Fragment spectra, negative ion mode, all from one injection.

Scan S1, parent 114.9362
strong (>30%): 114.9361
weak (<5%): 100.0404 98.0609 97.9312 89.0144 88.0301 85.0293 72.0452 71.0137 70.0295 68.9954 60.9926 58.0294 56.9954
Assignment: Formula: undetermined. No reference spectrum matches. Observed at 7.3 min. Collision energy 77.

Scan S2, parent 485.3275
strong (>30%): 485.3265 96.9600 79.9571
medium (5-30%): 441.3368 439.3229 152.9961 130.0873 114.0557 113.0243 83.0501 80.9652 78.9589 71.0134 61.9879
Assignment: Mass differences fit CO2 to 441.3368. By mass alone: 130.0873 C6H12NO2-, 114.0557 C5H8NO2-, 113.0243 C5H5O3-, 83.0501 C5H7O-, 71.0134 C3H3O2-. Formula: undetermined. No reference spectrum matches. Observed at 7.4 min. Collision energy 77.

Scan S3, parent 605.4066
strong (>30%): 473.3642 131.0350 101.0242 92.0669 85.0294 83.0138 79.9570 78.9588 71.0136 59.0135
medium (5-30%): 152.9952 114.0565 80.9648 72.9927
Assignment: Mass differences fit C5H8O4 to 473.3642. By mass alone: 131.0350 C5H7O4-, 114.0565 C5H8NO2-, 101.0242 C4H5O3-, 85.0294 C4H5O2-, 83.0138 C4H3O2-, 72.9927 C2HO3-, 71.0136 C3H3O2-, 59.0135 C2H3O2-. Formula: undetermined. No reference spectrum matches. Observed at 7.3 min. Collision energy 77.

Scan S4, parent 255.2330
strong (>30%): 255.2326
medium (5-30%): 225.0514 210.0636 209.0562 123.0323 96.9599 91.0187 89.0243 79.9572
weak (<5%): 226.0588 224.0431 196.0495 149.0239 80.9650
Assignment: Tentative composition C16H31O2-. Observed at 7.3 min. Collision energy 77.

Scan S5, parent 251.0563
strong (>30%): 137.0607 [C8H9O2-] 124.0166 [C6H4O3-•] 80.9650 79.9571 71.0499 [C4H7O-]
medium (5-30%): 191.0345 [C10H7O4- (loss of C2H4O2)] 189.0556 [C11H9O3- (loss of CH2O3)] 161.0609 [C10H9O2- (loss of C2H2O4)] 151.0398 [C8H7O3-] 135.0450 [C8H7O2-] 127.0400 [C6H7O3-] 123.0448 [C7H7O2-] 96.9605 69.0343 [C4H5O-]
Assignment: Tentative composition C12H11O6-. Observed at 7.4 min. Collision energy 77.

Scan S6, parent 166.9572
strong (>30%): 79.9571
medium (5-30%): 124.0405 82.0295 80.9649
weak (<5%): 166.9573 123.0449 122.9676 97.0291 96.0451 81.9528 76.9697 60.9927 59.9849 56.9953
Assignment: Reads as inorganic or metal-containing ion. Observed at 7.3 min. Collision energy 77.

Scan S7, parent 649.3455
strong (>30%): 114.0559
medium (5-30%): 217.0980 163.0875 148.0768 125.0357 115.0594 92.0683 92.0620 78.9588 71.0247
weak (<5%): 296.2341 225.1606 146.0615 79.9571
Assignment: By mass alone: 125.0357 C5H5N2O2-, 114.0559 C5H8NO2-, 71.0247 C2H3N2O-. Formula: undetermined. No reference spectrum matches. Observed at 7.4 min. Collision energy 77.

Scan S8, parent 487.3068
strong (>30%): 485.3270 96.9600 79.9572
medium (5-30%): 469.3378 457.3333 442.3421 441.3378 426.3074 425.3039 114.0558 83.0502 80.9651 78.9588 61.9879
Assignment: By mass alone: 114.0558 C5H8NO2-, 83.0502 C5H7O-. Formula: undetermined. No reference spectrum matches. The spectrum may be mixed. Observed at 7.4 min. Collision energy 77.

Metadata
Study organism: Mus musculus
Acquired on: Thermo Q Exactive Orbitrap
Preparation in this study: Stool homogenized in 50% acetonitrile, extracted with cold methanol containing labelled internal standards; 10 uL injected on HILIC (ZIC-pHILIC) LC-MS, Q Exactive Orbitrap, full scan with polarity switching, 85-1275 m/z; IDEOM processing.
Study design: Germ-free NOD mice were colonized with stool microbiota from human trial participants who did or did not respond to short-chain fatty acid biotherapy. Stool metabolomes of the pups were compared between mice receiving responder and non-responder microbiota.
This injection: chromatography: HILIC; Merck SeQuant ZIC-pHILIC (150 x 2.1mm,5um); material: Feces
Dataset: Human to mouse microbiota transfer model demonstrates disease-modifying effects of the short-chain fatty acid biotherapy modified microbiota
